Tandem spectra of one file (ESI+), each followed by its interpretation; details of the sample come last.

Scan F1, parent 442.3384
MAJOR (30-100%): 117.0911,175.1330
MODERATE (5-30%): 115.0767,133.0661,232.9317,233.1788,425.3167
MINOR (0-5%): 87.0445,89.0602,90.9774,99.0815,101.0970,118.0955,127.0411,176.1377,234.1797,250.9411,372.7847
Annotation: Tentatively PPG (7), CC(O)COC(C)COC(C)COC(C)COC(C)COC(C)COC(C)CO or a related isomer (C21H44O8, [M+NH4]+). This ion alone may not settle the call. Confidence 0.54. Elutes at 3.5 min.
Peak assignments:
- m/z 175.1330 C9H19O3+
- m/z 117.0911 C6H13O2+

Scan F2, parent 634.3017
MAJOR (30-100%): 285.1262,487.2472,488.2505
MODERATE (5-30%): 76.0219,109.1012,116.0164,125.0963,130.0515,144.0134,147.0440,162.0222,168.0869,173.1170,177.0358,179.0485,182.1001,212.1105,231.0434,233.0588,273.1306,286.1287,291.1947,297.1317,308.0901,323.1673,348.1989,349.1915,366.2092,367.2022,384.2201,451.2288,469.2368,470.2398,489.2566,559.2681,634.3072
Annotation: Ion C28H48N3O11S+, likely [M+H]+ of C28H47N3O11S; structure open. Confidence 0.76. Elutes at 3.4 min.
Peak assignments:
- m/z 634.3072 C28H48N3O11S+ (precursor)
- m/z 559.2681 C26H43N2O9S+ (loss of C2H5NO2)
- m/z 487.2472 C23H39N2O7S+
- m/z 469.2368 C23H37N2O6S+
- m/z 451.2288 C19H35N2O10+
- m/z 384.2201 C20H34NO4S+
- m/z 366.2092 C20H32NO3S+
- m/z 348.1989 C20H30NO2S+
- m/z 323.1673 C18H27O3S+
- m/z 308.0901 C10H18N3O6S+
- m/z 297.1317 C19H21OS+
- m/z 291.1947 C18H27O3+
- m/z 233.0588 C8H13N2O4S+
- m/z 212.1105 C11H18NOS+
- m/z 182.1001 C10H16NS+
- m/z 173.1170 C9H17O3+
- m/z 168.0869 C5H14NO5+
- m/z 162.0222 C5H8NO3S+
- m/z 147.0440 C9H7O2+
- m/z 144.0134 CH6NO7+
- m/z 125.0963 C8H13O+
- m/z 116.0164 C4H6NOS+
- m/z 109.1012 C8H13+
- m/z 76.0219 C2H6NS+
Candidates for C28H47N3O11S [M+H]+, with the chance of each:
- CCCCCC(O)C=CC1C(SCC(NC(=O)CCC(N)C(=O)O)C(=O)NCC(=O)O)CC(O)C1CC(O)CCC(=O)O (in silico) 0.15
- other 0.85

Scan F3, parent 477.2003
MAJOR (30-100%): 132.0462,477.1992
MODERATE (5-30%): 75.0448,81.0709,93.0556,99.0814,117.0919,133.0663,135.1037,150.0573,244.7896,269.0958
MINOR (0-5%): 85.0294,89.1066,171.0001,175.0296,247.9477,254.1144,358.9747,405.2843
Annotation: Ion C25H30N2NaO6+, likely [M+Na]+ of C25H30N2O6; structure open. Likely class: Cinnamic acids and derivatives. This ion alone may not settle the call. Confidence 0.93. Elutes at 3.4 min.
Peak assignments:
- m/z 477.1992 C25H30N2NaO6+ (precursor)
- m/z 254.1144 C14H17NNaO2+
- m/z 135.1037 C9H13N+•
- m/z 117.0919 C6H13O2+
- m/z 99.0814 C6H11O+
- m/z 93.0556 C3H9O3+
- m/z 89.1066 C4H13N2+
- m/z 85.0294 C4H5O2+
- m/z 81.0709 C6H9+
- m/z 75.0448 C3H7O2+

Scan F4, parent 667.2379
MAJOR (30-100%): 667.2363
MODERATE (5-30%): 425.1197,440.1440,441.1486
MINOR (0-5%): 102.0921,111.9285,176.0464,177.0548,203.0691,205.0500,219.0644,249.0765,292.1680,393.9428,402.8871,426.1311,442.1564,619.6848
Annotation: Tentatively COc1cc(C(O)C(CO)Oc2c(OC)cc(C3OCC4C(c5cc(OC)c(O)c(OC)c5)OCC34)cc2OC)cc(OC)c1O or a related isomer (C33H40O13, [M+Na]+). Likely class: Furanoid lignans. Confidence 0.52. Elutes at 3.4 min.
Peak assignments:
- m/z 667.2363 C33H40NaO13+ (precursor)
- m/z 440.1440 C22H25NaO8+•
- m/z 425.1197 C21H22NaO8+
- m/z 205.0500 C11H9O4+
- m/z 177.0548 C10H9O3+
Candidates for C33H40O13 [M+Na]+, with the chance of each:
- COc1cc(C(O)C(CO)Oc2c(OC)cc(C3OCC4C(c5cc(OC)c(O)c(OC)c5)OCC34)cc2OC)cc(OC)c1O 0.23
- COc1cc(C2OCC3C(c4cc(OC)c(OC(CO)C(O)c5ccc(OC)c(O)c5OC)c(OC)c4)OCC23)cc(OC)c1O 0.13
- other 0.64

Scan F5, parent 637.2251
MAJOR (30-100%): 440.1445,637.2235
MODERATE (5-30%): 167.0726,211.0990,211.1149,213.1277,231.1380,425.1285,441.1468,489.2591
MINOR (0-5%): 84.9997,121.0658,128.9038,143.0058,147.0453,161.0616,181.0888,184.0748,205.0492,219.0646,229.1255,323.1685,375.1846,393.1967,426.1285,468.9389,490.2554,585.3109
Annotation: Tentatively buddlenol C, COc1cc(C(O)C(CO)Oc2c(OC)cc(C3OCC4C(c5cc(OC)c(O)c(OC)c5)OCC34)cc2OC)ccc1O or a related isomer (C32H38O12, [M+Na]+). This scan alone may not settle the call. Confidence 0.52. Elutes at 3.4 min.
Peak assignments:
- m/z 637.2235 C32H38NaO12+ (precursor)
- m/z 440.1445 C22H25NaO8+•
- m/z 231.1380 C15H19O2+
- m/z 213.1277 C15H17O+
Candidates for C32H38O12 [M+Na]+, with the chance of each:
- buddlenol C, COc1cc(C(O)C(CO)Oc2c(OC)cc(C3OCC4C(c5cc(OC)c(O)c(OC)c5)OCC34)cc2OC)ccc1O 0.36
- COc1cc(C(O)C(OC)Oc2c(OC)cc(C3OCC4C(c5cc(OC)c(O)c(OC)c5)OCC34)cc2OC)ccc1O 0.03
- COc1cc(C(O)C(CO)Oc2c(OC)cc(C3OC(c4cc(OC)c(O)c(OC)c4)C4COCC34)cc2OC)ccc1O 0.03
- COc1cc(C2OCC3C(c4cc(OC)c(OC(CO)C(O)c5cccc(O)c5OC)c(OC)c4)OCC23)cc(OC)c1O 0.03
- COc1ccc(C(O)C(CO)Oc2c(OC)cc(C3OCC4C(c5cc(OC)c(O)c(OC)c5)OCC34)cc2OC)cc1O 0.03
- other 0.52

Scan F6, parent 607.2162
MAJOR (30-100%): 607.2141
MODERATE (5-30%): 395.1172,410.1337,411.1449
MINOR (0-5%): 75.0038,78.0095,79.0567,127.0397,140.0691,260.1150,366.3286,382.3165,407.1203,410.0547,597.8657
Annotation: Ion C31H36NaO11+, likely [M+Na]+ of C31H36O11; structure open. This scan alone may not settle the call. Confidence 0.79. Elutes at 3.5 min.
Peak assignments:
- m/z 607.2141 C31H36NaO11+ (precursor)
- m/z 411.1449 C23H23O7+
- m/z 410.1337 C21H23NaO7+•
- m/z 127.0397 C6H7O3+
Candidates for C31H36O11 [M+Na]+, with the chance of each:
- Hedyotol C, COc1cc(C(O)C(CO)Oc2c(OC)cc(C3OCC4C(c5ccc(O)c(OC)c5)OCC34)cc2OC)ccc1O 0.21
- buddlenol B, COc1cc(C(O)C(CO)Oc2c(OC)cc(C3Oc4c(OC)cc(C=CCO)cc4C3CO)cc2OC)ccc1O 0.10
- COc1ccc(C(O)C(CO)Oc2c(OC)cc(C3OCC4C(c5ccc(O)c(OC)c5)OCC34)cc2OC)cc1O 0.04
- other 0.65

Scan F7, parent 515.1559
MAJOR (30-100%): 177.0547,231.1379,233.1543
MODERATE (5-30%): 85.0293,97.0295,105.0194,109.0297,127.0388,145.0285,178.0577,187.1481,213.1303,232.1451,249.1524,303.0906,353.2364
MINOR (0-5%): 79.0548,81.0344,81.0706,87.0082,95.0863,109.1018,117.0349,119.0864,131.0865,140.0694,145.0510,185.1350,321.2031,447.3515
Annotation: Ion C26H27O11+, likely [M+H]+ of C26H26O11; structure open. Confidence 0.74. Elutes at 3.5 min.
Peak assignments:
- m/z 233.1543 C15H21O2+
- m/z 231.1379 C15H19O2+
- m/z 187.1481 C14H19+
- m/z 177.0547 C10H9O3+
- m/z 145.0285 C9H5O2+
- m/z 127.0388 C6H7O3+
- m/z 97.0295 C5H5O2+
- m/z 85.0293 C4H5O2+

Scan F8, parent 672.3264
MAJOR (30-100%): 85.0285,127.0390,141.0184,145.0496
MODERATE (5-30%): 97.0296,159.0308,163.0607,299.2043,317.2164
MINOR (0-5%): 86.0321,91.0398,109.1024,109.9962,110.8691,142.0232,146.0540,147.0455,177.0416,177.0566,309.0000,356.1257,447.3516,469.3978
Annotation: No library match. No formula scored well. Low-mass fragments fit 141.0184 C6H5O4+, 127.0390 C6H7O3+, 85.0285 C4H5O2+. Elutes at 3.5 min.

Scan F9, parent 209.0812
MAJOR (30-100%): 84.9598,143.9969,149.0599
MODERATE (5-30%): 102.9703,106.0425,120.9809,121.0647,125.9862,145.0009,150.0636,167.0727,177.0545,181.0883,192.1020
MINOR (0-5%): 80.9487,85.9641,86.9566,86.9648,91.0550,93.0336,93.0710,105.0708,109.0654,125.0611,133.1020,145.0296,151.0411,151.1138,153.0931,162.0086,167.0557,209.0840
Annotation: Ion formula C11H13O4+; adduct and structure open. This scan alone may not settle the call. Much of the strong signal is not assigned to this ion. Elutes at 3.5 min.

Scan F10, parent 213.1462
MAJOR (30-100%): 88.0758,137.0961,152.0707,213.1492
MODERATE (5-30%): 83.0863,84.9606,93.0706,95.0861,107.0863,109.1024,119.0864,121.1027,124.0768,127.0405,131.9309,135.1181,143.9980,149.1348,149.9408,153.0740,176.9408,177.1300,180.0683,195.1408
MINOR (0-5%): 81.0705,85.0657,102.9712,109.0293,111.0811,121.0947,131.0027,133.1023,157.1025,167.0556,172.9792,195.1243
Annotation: Ion formula probably C12H21O3+. Much of the strong signal is not assigned to this ion. Elutes at 3.4 min.

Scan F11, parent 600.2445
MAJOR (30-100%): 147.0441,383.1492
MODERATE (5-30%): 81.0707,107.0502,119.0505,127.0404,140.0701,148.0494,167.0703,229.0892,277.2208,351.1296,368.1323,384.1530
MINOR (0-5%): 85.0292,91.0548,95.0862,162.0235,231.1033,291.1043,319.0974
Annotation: Ion formula probably C31H38NO11+. This ion alone may not settle the call. Confidence 0.59. Elutes at 3.5 min.
Peak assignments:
- m/z 383.1492 C22H23O6+
- m/z 351.1296 C14H23O10+
- m/z 167.0703 C9H11O3+
- m/z 147.0441 C9H7O2+
- m/z 107.0502 C7H7O+
- m/z 81.0707 C6H9+

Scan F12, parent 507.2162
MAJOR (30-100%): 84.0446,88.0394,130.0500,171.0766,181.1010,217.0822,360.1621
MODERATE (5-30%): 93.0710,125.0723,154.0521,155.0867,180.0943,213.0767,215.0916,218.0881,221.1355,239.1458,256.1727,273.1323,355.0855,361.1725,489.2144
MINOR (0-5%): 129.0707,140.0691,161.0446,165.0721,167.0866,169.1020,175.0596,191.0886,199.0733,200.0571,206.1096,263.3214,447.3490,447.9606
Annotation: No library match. Tentative formulas, best first: C25H35N2O7S+, score 0.18. Low-mass fragments fit 171.0766 C7H11N2O3+, 130.0500 C5H8NO3+, 88.0394 C3H6NO2+, 84.0446 C4H6NO+. Elutes at 3.4 min.

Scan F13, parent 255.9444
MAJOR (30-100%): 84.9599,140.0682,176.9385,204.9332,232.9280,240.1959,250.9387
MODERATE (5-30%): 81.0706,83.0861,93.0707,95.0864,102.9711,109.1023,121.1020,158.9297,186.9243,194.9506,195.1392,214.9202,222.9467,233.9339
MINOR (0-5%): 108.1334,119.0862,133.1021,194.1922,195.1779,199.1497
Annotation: Reads as inorganic or metal-containing ion. Confidence 0.80. Elutes at 3.5 min.

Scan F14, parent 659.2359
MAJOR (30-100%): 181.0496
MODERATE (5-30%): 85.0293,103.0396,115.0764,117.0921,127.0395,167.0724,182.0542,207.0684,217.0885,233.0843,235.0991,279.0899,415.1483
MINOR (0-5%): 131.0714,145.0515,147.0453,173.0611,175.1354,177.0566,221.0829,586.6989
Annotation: Ion C33H39O14+, likely [M+H]+ of C33H38O14; structure open. Likely class: Furanoid lignans. This scan alone may not settle the call. Confidence 0.88. Elutes at 3.4 min.
Peak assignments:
- m/z 181.0496 C9H9O4+
- m/z 127.0395 C6H7O3+
- m/z 103.0396 C4H7O3+
- m/z 85.0293 C4H5O2+

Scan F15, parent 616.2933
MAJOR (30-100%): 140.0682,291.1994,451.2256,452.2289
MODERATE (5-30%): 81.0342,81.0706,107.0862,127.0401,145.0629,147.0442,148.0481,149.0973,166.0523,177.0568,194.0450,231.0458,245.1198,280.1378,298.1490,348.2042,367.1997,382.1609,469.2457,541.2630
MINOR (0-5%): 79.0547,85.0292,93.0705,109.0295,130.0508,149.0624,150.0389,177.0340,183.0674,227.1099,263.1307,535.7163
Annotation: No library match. No formula scored well. Low-mass fragments fit 107.0862 C8H11+, 81.0706 C6H9+, 81.0342 C5H5O+. Elutes at 3.4 min.

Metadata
Sample origin: Zea mays
Instrument: Q-Exactive
Preparation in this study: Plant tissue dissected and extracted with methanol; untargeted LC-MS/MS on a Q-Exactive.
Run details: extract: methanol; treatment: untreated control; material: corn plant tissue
Project: Corn-Bacillus Interaction V
Keywords: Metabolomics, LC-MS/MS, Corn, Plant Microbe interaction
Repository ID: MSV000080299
